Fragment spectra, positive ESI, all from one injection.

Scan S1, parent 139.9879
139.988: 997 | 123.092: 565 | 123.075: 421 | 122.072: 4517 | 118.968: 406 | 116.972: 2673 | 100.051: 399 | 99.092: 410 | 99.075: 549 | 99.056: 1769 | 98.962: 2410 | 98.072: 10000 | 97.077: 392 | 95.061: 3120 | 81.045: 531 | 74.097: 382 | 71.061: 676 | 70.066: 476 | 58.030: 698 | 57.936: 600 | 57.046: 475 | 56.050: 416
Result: Reads as inorganic or metal-containing ion. This scan alone may not settle the call. (p = 0.78). Elutes at 7.6 min.

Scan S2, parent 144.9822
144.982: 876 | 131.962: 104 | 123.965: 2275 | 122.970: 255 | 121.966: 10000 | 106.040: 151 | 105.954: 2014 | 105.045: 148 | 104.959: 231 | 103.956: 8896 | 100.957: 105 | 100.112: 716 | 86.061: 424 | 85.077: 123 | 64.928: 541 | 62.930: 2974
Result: Reads as inorganic or metal-containing ion. (p = 0.80). Elutes at 7.5 min.

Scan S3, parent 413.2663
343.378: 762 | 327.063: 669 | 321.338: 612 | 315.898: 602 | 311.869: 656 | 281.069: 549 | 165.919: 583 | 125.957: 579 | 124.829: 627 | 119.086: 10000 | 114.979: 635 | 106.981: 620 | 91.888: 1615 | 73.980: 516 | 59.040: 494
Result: Ion C24H38NaO4+, likely [M+Na]+ of C24H38O4; structure open. This scan alone may not settle the call. (p = 0.83). Elutes at 7.5 min.
Peaks: 119.086: C9H11+
Chance of each structure for C24H38O4 [M+Na]+: Bis(2-ethylhexyl) terephthalate, CCCCC(CC)COC(=O)c1ccc(C(=O)OCC(CC)CCCC)cc1 0.30 | dioctyl benzene-1,4-dicarboxylate, CCCCCCCCOC(=O)c1ccc(C(=O)OCCCCCCCC)cc1 0.13 | bis(2-ethylhexyl) benzene-1,3-dicarboxylate, CCCCC(CC)COC(=O)c1cccc(C(=O)OCC(CC)CCCC)c1 0.04 | other 0.53

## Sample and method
Mass spectrometer: Q Exactive
Study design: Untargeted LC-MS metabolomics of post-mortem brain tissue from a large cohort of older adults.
Run details: run type: blank
Title: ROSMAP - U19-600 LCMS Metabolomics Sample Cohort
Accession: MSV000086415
